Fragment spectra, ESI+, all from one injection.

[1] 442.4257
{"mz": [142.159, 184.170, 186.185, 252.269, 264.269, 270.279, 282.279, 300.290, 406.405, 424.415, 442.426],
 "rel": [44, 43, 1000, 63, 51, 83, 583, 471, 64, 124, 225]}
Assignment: Probably Cer 27:0;O2, C27H55NO3, as [M+H]+. RT 49.5 min.
Annotated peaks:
m/z 442.426 C27H56NO3+ precursor
m/z 424.415 C27H54NO2+ (loss of H2O)
m/z 406.405 C27H52NO+ (loss of 2 H2O)
m/z 300.290 C18H38NO2+
m/z 282.279 C18H36NO+
m/z 270.279 C17H36NO+
m/z 252.269 C17H34N+
m/z 186.185 C11H24NO+
m/z 184.170 C11H22NO+
m/z 142.159 C9H20N+

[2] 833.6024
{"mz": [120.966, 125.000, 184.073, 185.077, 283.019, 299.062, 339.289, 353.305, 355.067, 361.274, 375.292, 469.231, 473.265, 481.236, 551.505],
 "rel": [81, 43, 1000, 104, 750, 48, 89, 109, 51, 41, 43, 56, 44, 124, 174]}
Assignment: Tentative composition C44H86N2O10P+. Another ion of the same compound would help confirm this. RT 49.8 min.
Annotated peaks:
m/z 469.231 C19H38N2O9P+
m/z 361.274 C23H37O3+
m/z 353.305 C22H41O3+
m/z 339.289 C21H39O3+
m/z 184.073 C5H15NO4P+
m/z 125.000 C2H6O4P+

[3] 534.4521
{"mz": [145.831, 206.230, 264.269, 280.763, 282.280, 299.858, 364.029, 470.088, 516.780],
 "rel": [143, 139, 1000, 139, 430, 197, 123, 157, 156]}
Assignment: Tentative composition C33H60NO4+. RT 49.9 min.
Structure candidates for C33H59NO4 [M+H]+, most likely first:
CCCCCCCCCCCCCCC(O)C(O)C(CO)NC(=O)CCCCCCCCc1ccccc1 (in silico): 0.14
none of these: 0.86
Annotated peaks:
m/z 282.280 C18H36NO+
m/z 264.269 C18H34N+

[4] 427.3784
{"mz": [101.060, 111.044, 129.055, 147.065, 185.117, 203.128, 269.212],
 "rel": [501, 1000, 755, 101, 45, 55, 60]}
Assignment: Ion C26H51O4+, likely [M+H]+ of C26H50O4; structure open. Class: Fatty Acyls. RT 49.9 min.
Structure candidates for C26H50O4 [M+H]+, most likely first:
bis(8-methylnonyl) hexanedioate, CC(C)CCCCCCCOC(=O)CCCCC(=O)OCCCCCCCC(C)C: 0.21
didecyl hexanedioate, CCCCCCCCCCOC(=O)CCCCC(=O)OCCCCCCCCCC: 0.08
bis(5-methyl-2-propan-2-ylhexyl) hexanedioate, CC(C)CCC(COC(=O)CCCCC(=O)OCC(CCC(C)C)C(C)C)C(C)C: 0.03
none of these: 0.68
Annotated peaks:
m/z 269.212 C16H29O3+
m/z 203.128 C10H19O4+
m/z 185.117 C10H17O3+
m/z 147.065 C6H11O4+
m/z 129.055 C6H9O3+
m/z 111.044 C6H7O2+
m/z 101.060 C5H9O2+

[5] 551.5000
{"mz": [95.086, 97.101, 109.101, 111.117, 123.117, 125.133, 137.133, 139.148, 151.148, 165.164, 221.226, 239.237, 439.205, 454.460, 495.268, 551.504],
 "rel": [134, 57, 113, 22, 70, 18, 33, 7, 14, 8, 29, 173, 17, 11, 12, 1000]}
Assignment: Composition C35H67O4+; not identified further. RT 50.1 min.
Annotated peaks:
m/z 551.504 C35H67O4+ precursor
m/z 239.237 C16H31O+
m/z 221.226 C16H29+
m/z 165.164 C12H21+
m/z 151.148 C11H19+
m/z 139.148 C10H19+
m/z 137.133 C10H17+
m/z 125.133 C9H17+
m/z 123.117 C9H15+
m/z 111.117 C8H15+
m/z 109.101 C8H13+
m/z 97.101 C7H13+
m/z 95.086 C7H11+

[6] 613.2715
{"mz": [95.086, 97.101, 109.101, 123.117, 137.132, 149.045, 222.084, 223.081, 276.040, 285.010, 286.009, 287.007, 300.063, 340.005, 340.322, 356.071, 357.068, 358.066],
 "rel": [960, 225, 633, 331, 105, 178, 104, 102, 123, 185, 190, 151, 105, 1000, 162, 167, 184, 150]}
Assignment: Small ions: 137.132 C10H17+, 123.117 C9H15+, 109.101 C8H13+, 97.101 C7H13+, 95.086 C7H11+. RT 50.1 min.

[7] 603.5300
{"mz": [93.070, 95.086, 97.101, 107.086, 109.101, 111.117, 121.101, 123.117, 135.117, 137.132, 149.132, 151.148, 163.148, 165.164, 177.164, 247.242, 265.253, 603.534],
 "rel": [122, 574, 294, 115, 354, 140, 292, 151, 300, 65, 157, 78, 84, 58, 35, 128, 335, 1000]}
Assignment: Small ions: 165.164 C12H21+, 163.148 C12H19+, 151.148 C11H19+, 149.132 C11H17+, 137.132 C10H17+, 135.117 C10H15+, 123.117 C9H15+, 121.101 C9H13+, 111.117 C8H15+, 109.101 C8H13+, 107.086 C8H11+, 97.101 C7H13+, 95.086 C7H11+, 93.070 C7H9+. RT 50.1 min.

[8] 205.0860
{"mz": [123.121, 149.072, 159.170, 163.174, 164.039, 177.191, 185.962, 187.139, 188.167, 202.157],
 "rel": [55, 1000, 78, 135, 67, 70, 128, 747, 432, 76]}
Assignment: Tentative composition C12H13O3+. A better scan would help confirm this. Much of the strong signal is not assigned to this ion. RT 50.2 min.

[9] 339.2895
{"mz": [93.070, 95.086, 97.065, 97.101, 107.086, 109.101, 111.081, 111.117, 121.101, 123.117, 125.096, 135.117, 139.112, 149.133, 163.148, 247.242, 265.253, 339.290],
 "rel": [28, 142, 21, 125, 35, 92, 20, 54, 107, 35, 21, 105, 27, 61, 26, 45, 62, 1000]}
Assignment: Ion C21H39O3+, likely [M+H-H2O]+ of C21H40O4; structure open. RT 50.4 min.
Annotated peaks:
m/z 339.290 C21H39O3+ precursor
m/z 265.253 C18H33O+ (loss of C3H6O2)
m/z 247.242 C18H31+ (loss of C3H8O3)
m/z 163.148 C12H19+
m/z 149.133 C11H17+
m/z 139.112 C9H15O+
m/z 135.117 C10H15+
m/z 125.096 C8H13O+
m/z 123.117 C9H15+
m/z 121.101 C9H13+
m/z 111.117 C8H15+
m/z 111.081 C7H11O+
m/z 109.101 C8H13+
m/z 107.086 C8H11+
m/z 97.101 C7H13+
m/z 97.065 C6H9O+
m/z 95.086 C7H11+
m/z 93.070 C7H9+

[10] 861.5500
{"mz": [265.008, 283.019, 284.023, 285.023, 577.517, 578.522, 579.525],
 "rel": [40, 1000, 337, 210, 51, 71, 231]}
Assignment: Tentative composition C43H83NaO13P+. Class: Glycerophospholipids. RT 50.8 min.
Annotated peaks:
m/z 283.019 C6H13NaO9P+
m/z 265.008 C6H11NaO8P+

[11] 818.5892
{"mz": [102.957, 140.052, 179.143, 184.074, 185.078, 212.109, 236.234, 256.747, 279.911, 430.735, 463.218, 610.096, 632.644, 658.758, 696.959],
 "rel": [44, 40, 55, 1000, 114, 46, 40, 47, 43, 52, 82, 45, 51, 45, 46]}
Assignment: Probably PC 36:2;O2, C44H84NO10P, as [M+H]+. RT 50.8 min.
Annotated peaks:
m/z 184.074 C5H15NO4P+
m/z 179.143 C12H19O+
m/z 102.957 C2O3P+

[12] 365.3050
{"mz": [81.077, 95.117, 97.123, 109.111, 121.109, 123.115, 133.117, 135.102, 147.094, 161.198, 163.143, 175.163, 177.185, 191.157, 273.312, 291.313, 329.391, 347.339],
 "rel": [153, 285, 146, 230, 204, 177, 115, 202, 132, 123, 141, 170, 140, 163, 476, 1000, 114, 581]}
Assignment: Composition C23H41O3+; not identified further. A better scan would help confirm this. Much of the strong signal is not assigned to this ion. RT 51.0 min.

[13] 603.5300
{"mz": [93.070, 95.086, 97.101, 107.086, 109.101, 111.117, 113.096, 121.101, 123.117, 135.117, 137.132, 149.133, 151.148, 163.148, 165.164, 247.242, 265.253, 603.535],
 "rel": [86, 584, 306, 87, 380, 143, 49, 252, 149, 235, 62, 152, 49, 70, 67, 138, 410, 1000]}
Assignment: Small ions: 165.164 C12H21+, 163.148 C12H19+, 151.148 C11H19+, 149.133 C11H17+, 137.132 C10H17+, 135.117 C10H15+, 123.117 C9H15+, 121.101 C9H13+, 111.117 C8H15+, 109.101 C8H13+, 107.086 C8H11+, 97.101 C7H13+, 95.086 C7H11+, 93.070 C7H9+. RT 51.1 min.

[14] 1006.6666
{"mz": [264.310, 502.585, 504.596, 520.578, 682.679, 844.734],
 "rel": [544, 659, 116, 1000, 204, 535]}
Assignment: Composition C52H96NO17+; not identified further. A better scan would help confirm this. Much of the strong signal is not assigned to this ion. RT 51.1 min.

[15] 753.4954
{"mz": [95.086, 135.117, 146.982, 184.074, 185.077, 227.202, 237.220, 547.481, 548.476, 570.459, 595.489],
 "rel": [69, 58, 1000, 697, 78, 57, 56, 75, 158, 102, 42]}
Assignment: Small ions: 135.117 C10H15+, 95.086 C7H11+. RT 51.1 min.

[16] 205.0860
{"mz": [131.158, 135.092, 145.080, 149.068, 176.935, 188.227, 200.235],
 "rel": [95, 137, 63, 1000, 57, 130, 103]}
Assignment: Composition C12H13O3+; not identified further. A better scan would help confirm this. Much of the strong signal is not assigned to this ion. RT 51.3 min.

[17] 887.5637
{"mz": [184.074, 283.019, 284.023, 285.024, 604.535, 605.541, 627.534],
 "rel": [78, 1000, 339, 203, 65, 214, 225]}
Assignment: Tentative composition C47H84O13P+. Another ion of the same compound would help confirm this. RT 51.3 min.

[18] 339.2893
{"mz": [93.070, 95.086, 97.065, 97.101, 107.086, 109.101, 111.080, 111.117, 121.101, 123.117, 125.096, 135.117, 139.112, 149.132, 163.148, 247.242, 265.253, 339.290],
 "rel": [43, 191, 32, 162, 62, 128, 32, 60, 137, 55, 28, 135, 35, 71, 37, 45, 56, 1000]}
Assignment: Ion C21H39O3+, likely [M+H-H2O]+ of C21H40O4; structure open. RT 51.4 min.
Annotated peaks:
m/z 339.290 C21H39O3+ precursor
m/z 265.253 C18H33O+ (loss of C3H6O2)
m/z 247.242 C18H31+ (loss of C3H8O3)
m/z 163.148 C12H19+
m/z 149.132 C11H17+
m/z 139.112 C9H15O+
m/z 135.117 C10H15+
m/z 125.096 C8H13O+
m/z 123.117 C9H15+
m/z 121.101 C9H13+
m/z 111.117 C8H15+
m/z 111.080 C7H11O+
m/z 109.101 C8H13+
m/z 107.086 C8H11+
m/z 97.101 C7H13+
m/z 97.065 C6H9O+
m/z 95.086 C7H11+
m/z 93.070 C7H9+

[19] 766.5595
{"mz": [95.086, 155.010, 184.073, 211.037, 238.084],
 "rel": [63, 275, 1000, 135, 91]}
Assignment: A weak lead: PE 35:0;O2, C40H80NO10P, [M+H]+. RT 51.6 min.
Annotated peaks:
m/z 238.084 C8H17NO5P+
m/z 211.037 C6H12O6P+
m/z 184.073 C5H15NO4P+
m/z 155.010 C3H8O5P+
m/z 95.086 C7H11+

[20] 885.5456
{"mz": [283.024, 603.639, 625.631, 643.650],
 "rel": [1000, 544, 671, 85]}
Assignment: Ion C45H83NaO13P+, likely [M+Na]+ of C45H83O13P; structure open. A better scan would help confirm this. RT 51.7 min.

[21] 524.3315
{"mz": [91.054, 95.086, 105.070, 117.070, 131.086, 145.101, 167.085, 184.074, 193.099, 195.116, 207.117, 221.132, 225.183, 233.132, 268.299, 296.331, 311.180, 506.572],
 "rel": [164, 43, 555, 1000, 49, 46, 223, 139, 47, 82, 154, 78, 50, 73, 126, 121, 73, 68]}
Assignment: Tentative composition C39H42N+. RT 51.8 min.
Annotated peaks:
m/z 311.180 C24H23+
m/z 233.132 C18H17+
m/z 221.132 C17H17+
m/z 207.117 C16H15+
m/z 195.116 C15H15+
m/z 167.085 C13H11+
m/z 145.101 C11H13+
m/z 131.086 C10H11+
m/z 117.070 C9H9+
m/z 105.070 C8H9+
m/z 95.086 C7H11+
m/z 91.054 C7H7+

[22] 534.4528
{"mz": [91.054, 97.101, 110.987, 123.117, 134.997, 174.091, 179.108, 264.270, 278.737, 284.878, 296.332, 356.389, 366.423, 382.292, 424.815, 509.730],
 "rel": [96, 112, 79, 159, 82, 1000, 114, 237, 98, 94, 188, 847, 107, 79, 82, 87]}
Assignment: Formula candidates: C33H60NO4+ (score 0.79, explains 64%). Under C33H60NO4+: peaks explained: 356.389 C23H50NO+, 296.332 C20H42N+, 264.270 C18H34N+, 174.091 C11H12NO+, 123.117 C9H15+, 97.101 C7H13+, 91.054 C7H7+. RT 52.0 min.

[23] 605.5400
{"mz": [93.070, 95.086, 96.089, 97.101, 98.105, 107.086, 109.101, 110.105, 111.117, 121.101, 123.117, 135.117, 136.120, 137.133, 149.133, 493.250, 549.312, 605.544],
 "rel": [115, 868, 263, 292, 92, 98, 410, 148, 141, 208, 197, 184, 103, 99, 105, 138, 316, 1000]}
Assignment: Small ions: 149.133 C11H17+, 137.133 C10H17+, 135.117 C10H15+, 123.117 C9H15+, 121.101 C9H13+, 111.117 C8H15+, 109.101 C8H13+, 107.086 C8H11+, 97.101 C7H13+, 95.086 C7H11+, 93.070 C7H9+. RT 52.3 min.

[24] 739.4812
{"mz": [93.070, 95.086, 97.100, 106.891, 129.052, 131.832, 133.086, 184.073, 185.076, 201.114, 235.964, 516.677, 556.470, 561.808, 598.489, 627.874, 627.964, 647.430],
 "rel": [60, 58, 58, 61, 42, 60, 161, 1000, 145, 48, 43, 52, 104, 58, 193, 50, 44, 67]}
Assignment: Small ions: 133.086 C6H13O3+, 97.100 C7H13+, 95.086 C7H11+, 93.070 C7H9+. Possible markers: 133.086 (polyethylene glycol unit). RT 52.9 min.

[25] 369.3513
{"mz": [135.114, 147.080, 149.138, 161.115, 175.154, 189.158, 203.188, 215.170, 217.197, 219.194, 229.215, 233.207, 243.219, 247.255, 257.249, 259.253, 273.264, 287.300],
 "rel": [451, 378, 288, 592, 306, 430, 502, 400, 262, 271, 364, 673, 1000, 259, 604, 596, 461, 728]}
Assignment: Tentative composition C27H45+. A better scan would help confirm this. Much of the strong signal is not assigned to this ion. RT 53.2 min.

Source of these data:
Species: Homo sapiens
Acquired on: LTQ Orbitrap Velos
Sample: treatment: icMERS-CoV infection; method: lipidomics, positive mode, LC-MS/MS, LTQ Orbitrap Velos; material: primary human airway epithelial cells; extract: MPLEx chloroform/methanol, lipid phase; time: 12 h
Data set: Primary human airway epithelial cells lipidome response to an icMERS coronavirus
